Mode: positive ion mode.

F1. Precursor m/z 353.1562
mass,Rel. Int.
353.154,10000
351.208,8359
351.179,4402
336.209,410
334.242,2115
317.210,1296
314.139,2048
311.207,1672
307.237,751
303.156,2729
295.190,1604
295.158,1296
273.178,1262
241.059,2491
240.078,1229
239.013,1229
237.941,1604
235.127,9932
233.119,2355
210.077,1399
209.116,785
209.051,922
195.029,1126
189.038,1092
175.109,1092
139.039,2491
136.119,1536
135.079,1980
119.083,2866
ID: Best ion formula, uncertain: C16H26NaO7+. This scan alone may not settle the call. Much of the strong signal is not assigned to this ion. Retention time: 4.3 min.

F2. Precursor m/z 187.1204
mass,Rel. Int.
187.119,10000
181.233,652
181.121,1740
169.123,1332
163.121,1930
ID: The ion is C10H16N2Na+. Another ion of the same compound would help confirm this. Retention time: 4.3 min.

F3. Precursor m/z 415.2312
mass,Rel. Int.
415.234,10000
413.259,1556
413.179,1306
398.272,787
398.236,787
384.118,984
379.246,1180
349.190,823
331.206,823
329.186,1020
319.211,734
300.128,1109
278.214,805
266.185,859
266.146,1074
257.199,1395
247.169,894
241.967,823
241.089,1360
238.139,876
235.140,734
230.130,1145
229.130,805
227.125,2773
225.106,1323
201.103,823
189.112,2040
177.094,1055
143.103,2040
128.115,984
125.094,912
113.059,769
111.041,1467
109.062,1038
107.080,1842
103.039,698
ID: Best ion formula, uncertain: C21H35O8+. Possibly formed in the source. Much of the strong signal is not assigned to this ion. Retention time: 4.3 min.

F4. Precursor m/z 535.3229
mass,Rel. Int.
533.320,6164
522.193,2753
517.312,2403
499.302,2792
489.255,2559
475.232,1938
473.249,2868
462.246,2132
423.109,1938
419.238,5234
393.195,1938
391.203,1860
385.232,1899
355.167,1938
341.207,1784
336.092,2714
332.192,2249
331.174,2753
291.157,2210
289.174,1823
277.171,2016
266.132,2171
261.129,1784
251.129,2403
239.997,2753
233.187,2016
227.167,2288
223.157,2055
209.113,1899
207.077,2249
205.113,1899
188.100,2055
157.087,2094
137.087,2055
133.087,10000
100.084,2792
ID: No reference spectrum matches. No confident formula. Neutral losses: H2O to 517.312, 2 H2O to 499.302. Retention time: 4.3 min.

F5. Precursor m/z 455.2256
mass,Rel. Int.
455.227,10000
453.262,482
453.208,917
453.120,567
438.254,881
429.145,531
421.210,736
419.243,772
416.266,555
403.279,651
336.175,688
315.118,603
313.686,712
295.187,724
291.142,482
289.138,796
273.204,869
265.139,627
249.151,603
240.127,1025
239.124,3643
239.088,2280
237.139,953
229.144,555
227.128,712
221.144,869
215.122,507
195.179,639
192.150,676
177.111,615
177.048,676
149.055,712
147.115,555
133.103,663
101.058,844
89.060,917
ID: Best ion formula, uncertain: C21H36NaO9+. Another ion of the same compound would help confirm this. Retention time: 4.3 min.

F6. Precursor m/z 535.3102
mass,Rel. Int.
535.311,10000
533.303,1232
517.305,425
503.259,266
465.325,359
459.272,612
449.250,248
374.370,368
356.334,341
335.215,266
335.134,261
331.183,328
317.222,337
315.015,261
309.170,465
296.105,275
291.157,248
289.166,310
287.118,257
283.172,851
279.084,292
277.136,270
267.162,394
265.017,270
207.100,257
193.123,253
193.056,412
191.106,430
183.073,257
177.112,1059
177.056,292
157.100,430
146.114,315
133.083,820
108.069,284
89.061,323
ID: Best ion formula, uncertain: C24H48NaO11+. Another ion of the same compound would help confirm this. Retention time: 4.3 min.

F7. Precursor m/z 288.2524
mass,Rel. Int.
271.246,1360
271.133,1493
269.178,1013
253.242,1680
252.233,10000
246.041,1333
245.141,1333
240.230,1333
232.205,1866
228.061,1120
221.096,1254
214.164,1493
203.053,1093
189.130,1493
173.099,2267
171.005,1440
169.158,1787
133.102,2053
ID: Best ion formula, uncertain: C16H34NO3+. Retention time: 4.3 min.

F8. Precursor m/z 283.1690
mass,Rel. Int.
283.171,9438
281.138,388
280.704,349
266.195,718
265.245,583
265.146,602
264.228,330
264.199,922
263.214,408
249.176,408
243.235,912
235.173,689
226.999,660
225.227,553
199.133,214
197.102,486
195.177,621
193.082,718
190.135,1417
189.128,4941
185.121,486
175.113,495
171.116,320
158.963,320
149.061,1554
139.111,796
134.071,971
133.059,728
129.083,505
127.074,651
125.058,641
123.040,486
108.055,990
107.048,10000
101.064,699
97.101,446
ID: Ion C19H23O2+, likely [M+H]+ of C19H22O2; structure open. Confidence 0.80. Retention time: 4.4 min.

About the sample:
Organism: Homo sapiens
MS platform: maXis
Preparation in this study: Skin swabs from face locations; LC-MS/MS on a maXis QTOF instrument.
Treatment: no cleanser (washout, water only)
Material: facial skin swab
Time: end of washout, week 4
Study: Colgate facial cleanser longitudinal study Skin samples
Keywords: Facial cleanser, skin, temporal
